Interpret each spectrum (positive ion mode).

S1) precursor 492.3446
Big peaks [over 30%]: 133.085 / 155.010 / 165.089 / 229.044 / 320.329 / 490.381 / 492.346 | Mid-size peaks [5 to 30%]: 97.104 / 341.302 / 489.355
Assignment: Ion formula probably C25H51NO6P+. This scan alone may not settle the call. RT = 8.8 min

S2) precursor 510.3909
Big peaks [over 30%]: 510.391 [C26H57NO6P+ (precursor)] | Mid-size peaks [5 to 30%]: 104.107 [C5H14NO+] / 124.998 / 142.027 [C2H9NO4P+] / 184.072 [C5H15NO4P+] / 341.305 [C21H41O3+] / 342.309 / 353.307 / 367.320 [C23H43O3+] / 508.367
Assignment: Ion C26H57NO6P+, likely [M+H]+ of C26H56NO6P; structure open. Likely class: Glycerophospholipids. (p = 0.75). RT = 8.7 min

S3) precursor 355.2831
Big peaks [over 30%]: 245.224 [C18H29+] / 263.236 [C18H31O+ loss of C3H8O3] / 355.280 [C21H39O4+ (precursor)] | Mid-size peaks [5 to 30%]: 95.087 [C7H11+] / 119.086 [C9H11+] / 175.150 / 264.237 / 293.205 / 298.198 / 333.735
Assignment: Probably MG 18:2, C21H38O4, as [M+H]+. (p = 0.75). RT = 9.0 min

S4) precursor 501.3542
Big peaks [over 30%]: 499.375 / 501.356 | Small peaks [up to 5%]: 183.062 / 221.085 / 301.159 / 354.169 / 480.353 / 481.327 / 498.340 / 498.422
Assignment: Ion formula probably C29H50NaO5+. This ion alone may not settle the call. RT = 8.9 min

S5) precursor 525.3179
Big peaks [over 30%]: 353.303 [C22H41O3+] | Mid-size peaks [5 to 30%]: 104.107 / 184.072 / 341.303 [C21H41O3+] / 354.309 / 489.302 / 490.304 / 507.308 [C25H48O8P+ loss of H2O] / 522.356 / 525.320 [C25H50O9P+ (precursor)]
Assignment: Ion formula probably C25H50O9P+. Likely class: Glycerophospholipids. (p = 0.58). RT = 8.7 min

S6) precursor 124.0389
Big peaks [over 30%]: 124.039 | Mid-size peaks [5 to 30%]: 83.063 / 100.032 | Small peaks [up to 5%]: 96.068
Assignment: Ion formula probably C6H6NO2+. RT = 8.8 min

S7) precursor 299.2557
Big peaks [over 30%]: 299.255 [C18H35O3+ (precursor)] | Mid-size peaks [5 to 30%]: 81.071 / 97.102 [C7H13+] / 111.118 / 133.103 / 139.146 / 141.127 [C9H17O+] / 245.222 / 263.235 [C18H31O+ loss of 2 H2O] / 281.248 [C18H33O2+ loss of H2O]
Assignment: Ion C18H35O3+, likely [M+H]+ of C18H34O3; structure open. (p = 0.83). RT = 8.7 min.
Candidates for C18H34O3 [M+H]+, with the chance of each: 0.25 10-Oxooctadecanoic acid, CCCCCCCCC(=O)CCCCCCCCC(=O)O; 0.05 FA 18:1+1O, CCCCCCCCC1OC1CCCCCCCC(=O)O; 0.70 something else

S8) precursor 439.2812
Big peaks [over 30%]: 183.040 [C5H12O5P+] / 313.271 [C19H37O3+] | Mid-size peaks [5 to 30%]: 187.108 / 314.274 / 359.265 / 401.314 / 419.242 / 421.274 / 422.271 / 437.330
Assignment: Ion formula probably C21H44O7P+. Likely class: Glycerophospholipids. (p = 0.60). RT = 8.9 min.
Candidates for C21H43O7P [M+H]+, with the chance of each: 0.38 CCCCCCCCCCCCCCCC(=O)OCC(O)COP(=O)(O)OCC; 0.13 CCCCCCCCCCCCCCCC(=O)OCC(O)COP(=O)(OC)OC; 0.49 something else

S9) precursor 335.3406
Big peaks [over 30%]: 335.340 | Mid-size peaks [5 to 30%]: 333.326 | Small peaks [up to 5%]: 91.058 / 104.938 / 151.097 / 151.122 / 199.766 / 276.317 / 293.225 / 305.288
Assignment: Ion formula probably C22H43N2+. This scan alone may not settle the call. RT = 8.6 min

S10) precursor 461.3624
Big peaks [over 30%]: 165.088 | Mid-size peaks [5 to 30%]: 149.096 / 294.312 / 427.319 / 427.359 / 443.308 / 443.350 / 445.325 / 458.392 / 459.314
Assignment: Ion formula probably C29H49O4+. Much of the strong signal is not assigned to this ion. RT = 8.8 min

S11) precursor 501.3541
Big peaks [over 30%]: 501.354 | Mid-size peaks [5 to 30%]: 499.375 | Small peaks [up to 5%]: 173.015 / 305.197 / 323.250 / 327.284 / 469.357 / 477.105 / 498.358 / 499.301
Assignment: Ion formula probably C29H50NaO5+. This ion alone may not settle the call. RT = 8.6 min

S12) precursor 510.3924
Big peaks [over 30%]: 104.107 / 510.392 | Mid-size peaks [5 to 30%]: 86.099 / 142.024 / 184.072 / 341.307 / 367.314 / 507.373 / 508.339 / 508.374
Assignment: The ion is C26H57NO6P+. This scan alone may not settle the call. RT = 8.7 min

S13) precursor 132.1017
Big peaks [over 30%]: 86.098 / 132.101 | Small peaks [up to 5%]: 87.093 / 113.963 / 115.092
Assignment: Ion formula probably C6H14NO2+. This scan alone may not settle the call. RT = 8.7 min

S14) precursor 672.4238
Big peaks [over 30%]: 220.035 [C7H11NO5P+] / 268.058 / 286.066 / 304.079 / 672.425 [C35H63NO9P+ (precursor)] | Mid-size peaks [5 to 30%]: 175.149 [C13H19+] / 188.092 [C8H14NO4+] / 369.348 [C27H45+] / 654.415 [C35H61NO8P+ loss of H2O] / 669.444
Assignment: Ion formula probably C35H63NO9P+. (p = 0.66). RT = 8.7 min

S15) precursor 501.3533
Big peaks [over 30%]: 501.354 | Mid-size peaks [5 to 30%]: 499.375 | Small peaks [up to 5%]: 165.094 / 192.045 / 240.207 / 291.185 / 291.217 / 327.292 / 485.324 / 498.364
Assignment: Ion formula probably C29H50NaO5+. This ion alone may not settle the call. RT = 8.6 min

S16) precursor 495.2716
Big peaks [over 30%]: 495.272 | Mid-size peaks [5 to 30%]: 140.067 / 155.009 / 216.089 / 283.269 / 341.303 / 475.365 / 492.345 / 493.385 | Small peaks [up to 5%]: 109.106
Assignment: Unknown. RT = 9.0 min

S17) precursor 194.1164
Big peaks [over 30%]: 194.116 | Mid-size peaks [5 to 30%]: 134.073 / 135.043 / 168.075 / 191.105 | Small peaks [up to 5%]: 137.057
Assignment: The ion is C11H16NO2+. RT = 8.9 min

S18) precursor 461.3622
Big peaks [over 30%]: 165.089 [C10H13O2+] / 443.353 [C29H47O3+ loss of H2O] | Mid-size peaks [5 to 30%]: 95.086 [C7H11+] / 191.105 [C12H15O2+] / 313.275 [C19H37O3+] / 425.340 [C29H45O2+ loss of 2 H2O] / 427.348 / 444.350 / 459.306 / 461.362 [C29H49O4+ (precursor)]
Assignment: Ion formula probably C29H49O4+. Likely class: Prenol lipids. (p = 0.69). RT = 8.6 min.
Candidates for C29H48O4 [M+H]+, with the chance of each: 0.38 13'-carboxy-alpha-tocopherol, Cc1c(C)c2c(c(C)c1O)CCC(C)(CCCC(C)CCCC(C)CCCC(C)C(=O)O)O2; 0.62 something else

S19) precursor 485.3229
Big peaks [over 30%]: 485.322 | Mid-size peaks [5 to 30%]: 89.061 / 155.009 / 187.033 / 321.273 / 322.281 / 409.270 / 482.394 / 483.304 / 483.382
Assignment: The ion is C30H45O5+. This scan alone may not settle the call. RT = 8.8 min

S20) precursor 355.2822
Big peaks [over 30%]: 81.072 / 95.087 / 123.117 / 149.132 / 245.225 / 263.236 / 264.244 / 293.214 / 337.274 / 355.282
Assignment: Tentatively the lipid MG 18:2 (C21H38O4, [M+H]+). RT = 8.9 min

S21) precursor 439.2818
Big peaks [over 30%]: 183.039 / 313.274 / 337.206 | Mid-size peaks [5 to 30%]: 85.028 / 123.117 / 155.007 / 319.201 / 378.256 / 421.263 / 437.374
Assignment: Ion formula probably C21H44O7P+. RT = 8.9 min

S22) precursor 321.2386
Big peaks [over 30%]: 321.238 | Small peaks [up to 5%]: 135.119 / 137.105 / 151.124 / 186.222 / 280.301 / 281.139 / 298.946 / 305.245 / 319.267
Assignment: Ion formula probably C20H33O3+. This scan alone may not settle the call. RT = 8.7 min

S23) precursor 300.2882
Big peaks [over 30%]: 300.288 [C18H38NO2+ (precursor)] | Mid-size peaks [5 to 30%]: 282.276 [C18H36NO+ loss of H2O] / 283.261 [C18H35O2+ loss of NH3] | Small peaks [up to 5%]: 81.071 / 85.103 / 95.086 [C7H11+] / 123.115 [C9H15+] / 165.124 / 239.239 / 263.242
Assignment: [M+H]+ of C18H37NO2; a weak lead is Palmitoylethanolamide, CCCCCCCCCCCCCCCC(=O)NCCO or something close to it. (p = 0.69). RT = 8.8 min.
Candidates for C18H37NO2 [M+H]+, with the chance of each: 0.25 Palmitoylethanolamide, CCCCCCCCCCCCCCCC(=O)NCCO; 0.75 something else

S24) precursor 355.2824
Big peaks [over 30%]: 245.224 [C18H29+] / 263.235 [C18H31O+ loss of C3H8O3] / 337.272 [C21H37O3+ loss of H2O] | Mid-size peaks [5 to 30%]: 97.102 [C7H13+] / 109.099 / 121.099 [C9H13+] / 133.100 [C10H13+] / 165.125 / 264.238 / 353.261
Assignment: Probably MG 18:2, C21H38O4, as [M+H]+. (p = 0.89). RT = 9.0 min

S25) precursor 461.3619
Big peaks [over 30%]: 165.090 [C10H13O2+] | Mid-size peaks [5 to 30%]: 135.078 / 149.097 [C10H13O+] / 166.095 / 205.124 / 425.342 [C29H45O2+ loss of 2 H2O] / 426.347 / 443.351 [C29H47O3+ loss of H2O] / 444.357 / 459.304
Assignment: Ion C29H49O4+, likely [M+H]+ of C29H48O4; structure open. Likely class: Prenol lipids. (p = 0.83). RT = 8.7 min.
Candidates for C29H48O4 [M+H]+, with the chance of each: 0.38 13'-carboxy-alpha-tocopherol, Cc1c(C)c2c(c(C)c1O)CCC(C)(CCCC(C)CCCC(C)CCCC(C)C(=O)O)O2; 0.62 something else

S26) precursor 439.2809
Big peaks [over 30%]: 183.039 / 313.272 [C19H37O3+] | Mid-size peaks [5 to 30%]: 93.070 [C7H9+] / 127.015 [C2H8O4P+] / 140.070 / 155.010 [C3H8O5P+] / 314.279 / 421.274 / 437.313 / 439.279 [C21H44O7P+ (precursor)]
Assignment: Ion formula probably C21H44O7P+. This scan alone may not settle the call. (p = 0.79). RT = 8.8 min.
Candidates for C21H43O7P [M+H]+, with the chance of each: 0.27 CCCCCCCCCCCCCCCC(=O)OCC(O)COP(=O)(O)OCC; 0.15 CCCCCCCCCCCCCCCC(=O)OCC(O)COP(=O)(OC)OC; 0.58 something else

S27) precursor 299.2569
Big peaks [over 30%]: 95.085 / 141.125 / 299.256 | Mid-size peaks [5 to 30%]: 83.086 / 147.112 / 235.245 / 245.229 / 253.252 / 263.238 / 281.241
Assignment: The ion is C18H35O3+. RT = 8.7 min

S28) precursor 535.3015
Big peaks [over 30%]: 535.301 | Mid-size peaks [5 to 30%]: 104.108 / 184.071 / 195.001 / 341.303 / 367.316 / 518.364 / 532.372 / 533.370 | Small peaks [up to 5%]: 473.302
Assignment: Fragments with one fitting formula: 104.108 C5H14NO+. RT = 8.9 min

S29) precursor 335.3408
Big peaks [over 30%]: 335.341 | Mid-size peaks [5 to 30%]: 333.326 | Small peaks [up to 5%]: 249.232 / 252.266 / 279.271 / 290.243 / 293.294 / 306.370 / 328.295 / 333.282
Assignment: Ion formula probably C22H43N2+. RT = 8.6 min

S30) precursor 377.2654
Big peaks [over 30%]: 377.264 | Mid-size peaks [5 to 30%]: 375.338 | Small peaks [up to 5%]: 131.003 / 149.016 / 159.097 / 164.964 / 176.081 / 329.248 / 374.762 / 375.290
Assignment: Ion formula probably C21H38NaO4+. This scan alone may not settle the call. RT = 9.0 min

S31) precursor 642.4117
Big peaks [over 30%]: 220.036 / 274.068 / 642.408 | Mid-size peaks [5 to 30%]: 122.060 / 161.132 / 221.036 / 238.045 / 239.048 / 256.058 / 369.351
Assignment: Fragments with one fitting formula: 161.132 C12H17+. RT = 8.9 min

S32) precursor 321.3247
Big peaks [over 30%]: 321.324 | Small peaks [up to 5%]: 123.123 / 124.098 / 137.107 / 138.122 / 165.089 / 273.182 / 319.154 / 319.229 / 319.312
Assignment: Ion formula probably C21H41N2+. RT = 8.7 min

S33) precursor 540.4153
Big peaks [over 30%]: 366.312 / 381.323 [C26H41N2+] / 523.388 [C33H51N2O3+ loss of NH3] / 537.247 / 538.250 / 540.413 [C33H54N3O3+ (precursor)] | Mid-size peaks [5 to 30%]: 354.320 / 355.318 [C22H43O3+] / 367.316 / 382.326
Assignment: Ion formula probably C33H54N3O3+. This scan alone may not settle the call. (p = 0.86). RT = 8.7 min

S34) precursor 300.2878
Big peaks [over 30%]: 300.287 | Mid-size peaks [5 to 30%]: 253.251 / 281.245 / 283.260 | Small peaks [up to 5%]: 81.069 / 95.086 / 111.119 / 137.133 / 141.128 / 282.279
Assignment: The ion is C18H38NO2+. RT = 8.8 min

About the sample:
Organism or sample type: Mus musculus
Instrument: maXis
Sample metadata: time: 5 months; strain: FVB; extract: ethanol-water (9:1); material: feces; health: FVB, NASH driven HCC; treatment: high-fat diet; antibiotics: none; method: reverse phase C18, ESI positive, maXis Impact HD
Study: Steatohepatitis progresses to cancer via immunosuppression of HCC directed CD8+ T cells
